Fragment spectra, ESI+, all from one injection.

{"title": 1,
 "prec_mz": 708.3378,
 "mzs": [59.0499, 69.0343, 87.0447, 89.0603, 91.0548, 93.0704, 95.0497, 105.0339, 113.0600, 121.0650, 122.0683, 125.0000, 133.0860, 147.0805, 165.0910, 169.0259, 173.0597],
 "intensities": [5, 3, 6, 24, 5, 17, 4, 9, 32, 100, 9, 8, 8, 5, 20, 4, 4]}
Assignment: By mass alone: 121.0650 C8H9O+, 113.0600 C6H9O2+, 93.0704 C7H9+, 91.0548 C7H7+, 89.0603 C4H9O2+, 87.0447 C4H7O2+, 59.0499 C3H7O+. RT 17.1 min.

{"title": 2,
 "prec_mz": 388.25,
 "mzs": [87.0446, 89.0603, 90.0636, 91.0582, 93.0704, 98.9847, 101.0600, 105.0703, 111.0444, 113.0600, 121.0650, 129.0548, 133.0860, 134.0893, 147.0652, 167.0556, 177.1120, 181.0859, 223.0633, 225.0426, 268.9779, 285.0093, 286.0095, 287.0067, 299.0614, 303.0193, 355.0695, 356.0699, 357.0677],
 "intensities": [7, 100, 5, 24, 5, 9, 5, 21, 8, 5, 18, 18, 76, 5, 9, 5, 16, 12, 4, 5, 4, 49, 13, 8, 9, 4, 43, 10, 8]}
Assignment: Probably not a sample metabolite as such: magnesium adduct ion, MgC14H37N4O5Na+. RT 17.2 min.

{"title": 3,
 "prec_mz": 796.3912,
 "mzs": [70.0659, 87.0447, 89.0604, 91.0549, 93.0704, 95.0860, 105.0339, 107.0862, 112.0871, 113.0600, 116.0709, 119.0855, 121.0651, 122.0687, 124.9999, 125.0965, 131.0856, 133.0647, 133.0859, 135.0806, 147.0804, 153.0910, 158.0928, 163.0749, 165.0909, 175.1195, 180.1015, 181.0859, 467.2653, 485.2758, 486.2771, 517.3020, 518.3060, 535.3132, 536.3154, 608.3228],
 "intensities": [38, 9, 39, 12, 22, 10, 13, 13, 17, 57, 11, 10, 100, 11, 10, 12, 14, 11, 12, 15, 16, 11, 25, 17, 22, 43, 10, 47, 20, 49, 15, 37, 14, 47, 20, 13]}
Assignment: By mass alone: 158.0928 C6H12N3O2+, 135.0806 C9H11O+, 125.0965 C8H13O+, 121.0651 C8H9O+, 116.0709 C5H10NO2+, 113.0600 C6H9O2+, 112.0871 C5H10N3+, 107.0862 C8H11+, 95.0860 C7H11+, 93.0704 C7H9+, 91.0549 C7H7+, 89.0604 C4H9O2+, 87.0447 C4H7O2+, 70.0659 C4H8N+. RT 17.2 min.

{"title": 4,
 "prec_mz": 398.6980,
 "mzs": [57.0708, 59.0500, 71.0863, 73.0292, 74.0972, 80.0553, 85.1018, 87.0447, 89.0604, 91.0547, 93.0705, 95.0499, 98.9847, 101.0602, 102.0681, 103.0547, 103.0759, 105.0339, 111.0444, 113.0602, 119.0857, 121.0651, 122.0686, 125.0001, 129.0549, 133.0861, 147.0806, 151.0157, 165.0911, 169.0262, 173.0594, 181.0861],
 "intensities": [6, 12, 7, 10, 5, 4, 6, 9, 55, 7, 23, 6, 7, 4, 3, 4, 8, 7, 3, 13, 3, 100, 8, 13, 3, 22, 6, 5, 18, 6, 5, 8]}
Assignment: By mass alone: 121.0651 C8H9O+, 113.0602 C6H9O2+, 103.0759 C5H11O2+, 95.0499 C6H7O+, 93.0705 C7H9+, 91.0547 C7H7+, 89.0604 C4H9O2+, 87.0447 C4H7O2+, 85.1018 C6H13+, 74.0972 C4H12N+, 73.0292 C3H5O2+, 71.0863 C5H11+, 59.0500 C3H7O+. RT 17.2 min.

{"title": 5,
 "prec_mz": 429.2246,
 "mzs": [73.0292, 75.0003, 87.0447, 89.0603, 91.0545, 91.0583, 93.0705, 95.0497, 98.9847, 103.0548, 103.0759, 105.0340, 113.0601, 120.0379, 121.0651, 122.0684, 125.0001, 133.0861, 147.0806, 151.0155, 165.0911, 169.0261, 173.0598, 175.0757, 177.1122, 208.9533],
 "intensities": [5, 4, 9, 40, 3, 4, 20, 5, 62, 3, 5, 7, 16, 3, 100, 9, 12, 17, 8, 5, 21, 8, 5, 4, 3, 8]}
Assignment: By mass alone: 121.0651 C8H9O+, 113.0601 C6H9O2+, 103.0759 C5H11O2+, 93.0705 C7H9+, 89.0603 C4H9O2+, 87.0447 C4H7O2+, 73.0292 C3H5O2+. RT 17.2 min.

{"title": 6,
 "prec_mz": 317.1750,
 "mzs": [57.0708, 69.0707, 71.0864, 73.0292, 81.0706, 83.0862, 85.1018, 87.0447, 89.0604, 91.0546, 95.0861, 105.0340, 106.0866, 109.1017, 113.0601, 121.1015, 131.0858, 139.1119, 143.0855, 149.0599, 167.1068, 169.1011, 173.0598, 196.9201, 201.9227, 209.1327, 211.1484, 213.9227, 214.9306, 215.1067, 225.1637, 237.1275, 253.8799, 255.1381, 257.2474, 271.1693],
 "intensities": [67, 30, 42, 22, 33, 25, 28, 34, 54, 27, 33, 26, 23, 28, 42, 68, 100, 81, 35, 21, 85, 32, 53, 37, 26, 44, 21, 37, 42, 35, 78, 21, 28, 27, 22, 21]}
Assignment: By mass alone: 131.0858 C10H11+, 121.1015 C9H13+, 113.0601 C6H9O2+, 109.1017 C8H13+, 106.0866 C4H12NO2+, 95.0861 C7H11+, 91.0546 C7H7+, 89.0604 C4H9O2+, 87.0447 C4H7O2+, 85.1018 C6H13+, 83.0862 C6H11+, 81.0706 C6H9+, 73.0292 C3H5O2+, 71.0864 C5H11+, 69.0707 C5H9+. RT 17.2 min.

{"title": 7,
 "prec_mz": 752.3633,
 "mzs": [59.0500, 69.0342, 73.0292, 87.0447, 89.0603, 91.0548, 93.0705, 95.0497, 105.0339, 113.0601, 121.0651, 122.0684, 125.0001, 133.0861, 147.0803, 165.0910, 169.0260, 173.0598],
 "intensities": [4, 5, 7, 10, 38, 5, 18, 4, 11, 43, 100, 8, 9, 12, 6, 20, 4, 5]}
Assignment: By mass alone: 121.0651 C8H9O+, 113.0601 C6H9O2+, 93.0705 C7H9+, 91.0548 C7H7+, 89.0603 C4H9O2+, 87.0447 C4H7O2+, 73.0292 C3H5O2+. RT 17.2 min.

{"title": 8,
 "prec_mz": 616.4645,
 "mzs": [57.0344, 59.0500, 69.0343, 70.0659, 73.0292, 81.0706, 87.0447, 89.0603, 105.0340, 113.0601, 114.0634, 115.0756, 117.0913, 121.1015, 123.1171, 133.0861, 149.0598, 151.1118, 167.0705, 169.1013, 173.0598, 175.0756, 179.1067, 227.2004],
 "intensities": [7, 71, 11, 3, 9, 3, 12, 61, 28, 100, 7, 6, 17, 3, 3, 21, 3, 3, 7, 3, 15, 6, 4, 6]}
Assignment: By mass alone: 117.0913 C6H13O2+, 115.0756 C6H11O2+, 113.0601 C6H9O2+, 89.0603 C4H9O2+, 87.0447 C4H7O2+, 73.0292 C3H5O2+, 69.0343 C4H5O+, 59.0500 C3H7O+. RT 17.2 min.

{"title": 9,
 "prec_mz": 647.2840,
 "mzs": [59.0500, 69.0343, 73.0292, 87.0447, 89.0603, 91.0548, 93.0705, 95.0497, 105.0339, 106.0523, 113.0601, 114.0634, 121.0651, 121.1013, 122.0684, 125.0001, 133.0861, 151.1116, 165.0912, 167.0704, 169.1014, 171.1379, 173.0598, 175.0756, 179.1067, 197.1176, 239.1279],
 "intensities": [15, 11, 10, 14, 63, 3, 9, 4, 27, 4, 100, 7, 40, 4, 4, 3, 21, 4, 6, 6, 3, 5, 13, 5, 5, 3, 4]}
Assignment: By mass alone: 121.0651 C8H9O+, 113.0601 C6H9O2+, 93.0705 C7H9+, 89.0603 C4H9O2+, 87.0447 C4H7O2+, 73.0292 C3H5O2+, 69.0343 C4H5O+, 59.0500 C3H7O+. RT 17.2 min.

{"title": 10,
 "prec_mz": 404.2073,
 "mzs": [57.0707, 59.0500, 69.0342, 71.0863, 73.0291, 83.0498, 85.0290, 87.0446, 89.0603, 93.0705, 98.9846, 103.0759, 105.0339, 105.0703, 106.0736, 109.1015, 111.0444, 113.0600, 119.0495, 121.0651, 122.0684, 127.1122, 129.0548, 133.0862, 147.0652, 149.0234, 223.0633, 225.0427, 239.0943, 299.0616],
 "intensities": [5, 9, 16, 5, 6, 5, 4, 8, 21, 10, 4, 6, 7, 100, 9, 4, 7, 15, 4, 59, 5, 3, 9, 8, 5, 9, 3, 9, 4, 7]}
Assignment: By mass alone: 129.0548 C6H9O3+, 121.0651 C8H9O+, 113.0600 C6H9O2+, 111.0444 C6H7O2+, 105.0703 C8H9+, 103.0759 C5H11O2+, 93.0705 C7H9+, 89.0603 C4H9O2+, 87.0446 C4H7O2+, 83.0498 C5H7O+, 73.0291 C3H5O2+, 69.0342 C4H5O+, 59.0500 C3H7O+. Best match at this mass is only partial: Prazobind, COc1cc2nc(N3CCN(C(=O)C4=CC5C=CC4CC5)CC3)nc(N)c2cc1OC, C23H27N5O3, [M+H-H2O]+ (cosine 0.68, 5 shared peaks). RT 17.2 min.

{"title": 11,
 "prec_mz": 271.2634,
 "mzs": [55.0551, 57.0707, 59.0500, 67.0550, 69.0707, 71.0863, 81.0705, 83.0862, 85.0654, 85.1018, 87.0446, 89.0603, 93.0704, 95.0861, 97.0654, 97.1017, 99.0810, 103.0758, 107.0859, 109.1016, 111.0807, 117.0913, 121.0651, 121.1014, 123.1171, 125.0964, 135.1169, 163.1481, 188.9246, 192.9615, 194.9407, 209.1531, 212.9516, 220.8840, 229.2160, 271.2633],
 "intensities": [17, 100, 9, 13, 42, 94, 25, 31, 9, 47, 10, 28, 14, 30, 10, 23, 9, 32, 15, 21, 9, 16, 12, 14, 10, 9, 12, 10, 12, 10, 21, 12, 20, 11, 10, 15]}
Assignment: By mass alone: 117.0913 C6H13O2+, 103.0758 C5H11O2+, 99.0810 C6H11O+, 97.1017 C7H13+, 89.0603 C4H9O2+, 87.0446 C4H7O2+, 85.1018 C6H13+, 85.0654 C5H9O+, 83.0862 C6H11+, 71.0863 C5H11+, 69.0707 C5H9+, 67.0550 C5H7+, 59.0500 C3H7O+. RT 17.2 min.

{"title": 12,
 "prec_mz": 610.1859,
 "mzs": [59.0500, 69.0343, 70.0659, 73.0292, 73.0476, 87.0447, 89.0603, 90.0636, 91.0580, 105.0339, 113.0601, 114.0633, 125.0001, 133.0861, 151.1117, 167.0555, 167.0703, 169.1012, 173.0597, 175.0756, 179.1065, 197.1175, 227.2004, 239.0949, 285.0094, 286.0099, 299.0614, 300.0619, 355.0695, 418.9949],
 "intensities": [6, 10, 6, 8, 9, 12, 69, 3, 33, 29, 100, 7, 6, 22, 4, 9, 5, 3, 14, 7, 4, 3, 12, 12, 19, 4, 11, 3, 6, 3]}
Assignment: By mass alone: 113.0601 C6H9O2+, 89.0603 C4H9O2+, 87.0447 C4H7O2+, 73.0292 C3H5O2+, 70.0659 C4H8N+, 69.0343 C4H5O+, 59.0500 C3H7O+. RT 17.2 min.

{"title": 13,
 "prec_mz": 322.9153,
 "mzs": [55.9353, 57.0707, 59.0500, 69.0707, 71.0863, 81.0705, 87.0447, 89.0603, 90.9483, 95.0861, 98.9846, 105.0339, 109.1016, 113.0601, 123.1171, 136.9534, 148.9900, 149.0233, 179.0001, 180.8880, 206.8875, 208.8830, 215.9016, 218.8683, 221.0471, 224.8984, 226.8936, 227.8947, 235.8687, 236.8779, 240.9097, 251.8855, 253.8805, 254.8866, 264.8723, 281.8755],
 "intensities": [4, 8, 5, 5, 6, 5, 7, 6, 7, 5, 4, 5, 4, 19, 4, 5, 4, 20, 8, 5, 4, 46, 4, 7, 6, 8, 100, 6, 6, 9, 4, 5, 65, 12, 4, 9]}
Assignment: By mass alone: 113.0601 C6H9O2+, 89.0603 C4H9O2+, 87.0447 C4H7O2+, 71.0863 C5H11+, 59.0500 C3H7O+. RT 17.2 min.

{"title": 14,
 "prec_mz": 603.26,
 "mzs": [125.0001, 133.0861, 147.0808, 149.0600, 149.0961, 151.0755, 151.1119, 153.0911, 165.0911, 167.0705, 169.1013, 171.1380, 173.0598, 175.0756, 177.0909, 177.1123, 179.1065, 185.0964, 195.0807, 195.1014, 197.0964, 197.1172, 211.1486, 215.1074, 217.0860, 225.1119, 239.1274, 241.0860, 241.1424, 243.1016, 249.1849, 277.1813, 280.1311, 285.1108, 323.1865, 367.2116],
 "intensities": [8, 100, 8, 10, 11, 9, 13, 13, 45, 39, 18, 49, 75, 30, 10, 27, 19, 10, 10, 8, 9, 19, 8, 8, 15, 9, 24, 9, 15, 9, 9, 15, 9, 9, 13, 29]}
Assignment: Unknown. RT 17.3 min.

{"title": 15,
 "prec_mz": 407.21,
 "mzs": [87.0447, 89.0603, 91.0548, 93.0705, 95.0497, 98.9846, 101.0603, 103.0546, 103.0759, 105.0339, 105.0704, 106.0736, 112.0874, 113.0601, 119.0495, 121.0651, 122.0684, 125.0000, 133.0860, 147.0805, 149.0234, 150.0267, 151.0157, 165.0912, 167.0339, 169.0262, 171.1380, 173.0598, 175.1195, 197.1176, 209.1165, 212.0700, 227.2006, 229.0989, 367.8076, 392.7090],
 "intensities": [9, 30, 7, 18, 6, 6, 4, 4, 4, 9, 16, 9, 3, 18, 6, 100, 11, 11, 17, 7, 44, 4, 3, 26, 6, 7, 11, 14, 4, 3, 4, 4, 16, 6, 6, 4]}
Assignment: By mass alone: 121.0651 C8H9O+, 113.0601 C6H9O2+, 105.0704 C8H9+, 95.0497 C6H7O+, 93.0705 C7H9+, 91.0548 C7H7+, 89.0603 C4H9O2+, 87.0447 C4H7O2+. RT 17.3 min.

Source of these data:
Sample origin: Theonella swinhoei
Instrument: Q Exactive
Sample: strain: yellow chemotype; material: whole sponge
Study: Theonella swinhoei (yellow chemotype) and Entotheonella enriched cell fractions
